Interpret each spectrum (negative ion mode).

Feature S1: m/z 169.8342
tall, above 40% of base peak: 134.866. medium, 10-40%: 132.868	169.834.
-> Likely inorganic or metal-containing ion. A better scan would help confirm this. It comes off at 2 s. Collision energy 77.

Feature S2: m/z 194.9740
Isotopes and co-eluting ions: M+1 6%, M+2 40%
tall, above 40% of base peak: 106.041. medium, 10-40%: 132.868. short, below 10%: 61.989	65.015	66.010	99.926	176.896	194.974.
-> Likely inorganic or metal-containing ion. A better scan would help confirm this. It comes off at 2 s. Collision energy 77.

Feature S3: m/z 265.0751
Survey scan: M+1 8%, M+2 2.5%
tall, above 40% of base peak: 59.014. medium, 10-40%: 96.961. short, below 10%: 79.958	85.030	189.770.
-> Tentative composition C10H17O6S-. A better scan would help confirm this. It comes off at 2 s. Collision energy 77.
Peaks:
96.961: HO4S-
85.030: C4H5O2-
59.014: C2H3O2-

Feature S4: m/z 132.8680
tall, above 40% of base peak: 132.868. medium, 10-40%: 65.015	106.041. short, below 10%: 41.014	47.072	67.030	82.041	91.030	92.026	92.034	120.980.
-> No confident match or formula. It comes off at 2 s. Collision energy 77.

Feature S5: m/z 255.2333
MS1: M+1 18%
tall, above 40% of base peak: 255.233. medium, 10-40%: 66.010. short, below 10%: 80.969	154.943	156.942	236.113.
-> Ion formula C16H31O2-; adduct and structure open. It comes off at 2 s. Collision energy 77.

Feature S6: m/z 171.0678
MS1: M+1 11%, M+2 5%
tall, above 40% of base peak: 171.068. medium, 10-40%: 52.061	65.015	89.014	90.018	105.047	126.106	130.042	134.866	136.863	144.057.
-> Ion formula C9H7N4-; adduct and structure open. A better scan would help confirm this. It comes off at 3 s. Collision energy 77.

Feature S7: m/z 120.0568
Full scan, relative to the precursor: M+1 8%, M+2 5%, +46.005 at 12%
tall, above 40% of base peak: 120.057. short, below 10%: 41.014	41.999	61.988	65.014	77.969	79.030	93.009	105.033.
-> Ion formula C6H6N3-; adduct and structure open. It comes off at 3 s. Collision energy 77.

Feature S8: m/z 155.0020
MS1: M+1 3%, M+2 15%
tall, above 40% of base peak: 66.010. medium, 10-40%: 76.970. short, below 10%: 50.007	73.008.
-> Tentative composition C3H7O5S-. A better scan would help confirm this. Some main peaks are unassigned, so the spectrum may be mixed. It comes off at 4 s. Collision energy 77.

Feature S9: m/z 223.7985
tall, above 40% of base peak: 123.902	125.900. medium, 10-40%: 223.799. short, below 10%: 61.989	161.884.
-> Likely inorganic or metal-containing ion. It comes off at 4 s. Collision energy 77.

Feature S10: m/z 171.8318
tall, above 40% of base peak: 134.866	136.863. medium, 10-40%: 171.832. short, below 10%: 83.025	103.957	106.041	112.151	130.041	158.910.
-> Likely inorganic or metal-containing ion. A better scan would help confirm this. It comes off at 4 s. Collision energy 77.

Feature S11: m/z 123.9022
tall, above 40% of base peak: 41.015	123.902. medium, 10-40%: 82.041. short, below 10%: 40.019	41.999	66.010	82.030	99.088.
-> No annotation. The spectrum may be mixed. It comes off at 4 s. Collision energy 77.

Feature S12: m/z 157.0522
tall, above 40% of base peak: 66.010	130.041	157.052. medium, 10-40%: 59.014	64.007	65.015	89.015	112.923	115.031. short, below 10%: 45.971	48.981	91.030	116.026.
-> Ion C8H5N4-, likely [M-H]- of C8H6N4; structure open. The spectrum may be mixed. It comes off at 4 s. Collision energy 77.
Peaks:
157.052: precursor
130.041: C7H4N3- (HCN lost)
91.030: C5H3N2- (C3H2N2 lost)
65.015: C3HN2- (C5H4N2 lost)
64.007: C3N2-•

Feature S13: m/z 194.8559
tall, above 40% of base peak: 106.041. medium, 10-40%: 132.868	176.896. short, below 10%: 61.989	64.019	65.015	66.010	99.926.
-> Likely inorganic or metal-containing ion. A better scan would help confirm this. The spectrum may be mixed. It comes off at 4 s. Collision energy 77.

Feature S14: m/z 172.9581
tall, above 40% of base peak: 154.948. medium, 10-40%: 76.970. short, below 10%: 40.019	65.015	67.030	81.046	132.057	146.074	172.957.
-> Ion formula C2H5O5S2-; adduct and structure open. A better scan would help confirm this. The spectrum may be mixed. It comes off at 4 s. Collision energy 77.
Peaks:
172.957: precursor
154.948: C2H3O4S2- (H2O lost)
76.970: CHO2S- (CH4O3S lost)

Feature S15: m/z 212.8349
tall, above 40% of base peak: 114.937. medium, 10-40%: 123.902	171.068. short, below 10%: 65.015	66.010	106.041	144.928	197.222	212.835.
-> Likely inorganic or metal-containing ion. The spectrum may be mixed. It comes off at 5 s. Collision energy 77.

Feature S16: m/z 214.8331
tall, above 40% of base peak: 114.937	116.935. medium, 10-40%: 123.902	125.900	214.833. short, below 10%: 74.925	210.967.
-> Likely inorganic or metal-containing ion. It comes off at 5 s. Collision energy 77.

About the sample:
MS platform: Thermo Orbitrap Exploris 240
This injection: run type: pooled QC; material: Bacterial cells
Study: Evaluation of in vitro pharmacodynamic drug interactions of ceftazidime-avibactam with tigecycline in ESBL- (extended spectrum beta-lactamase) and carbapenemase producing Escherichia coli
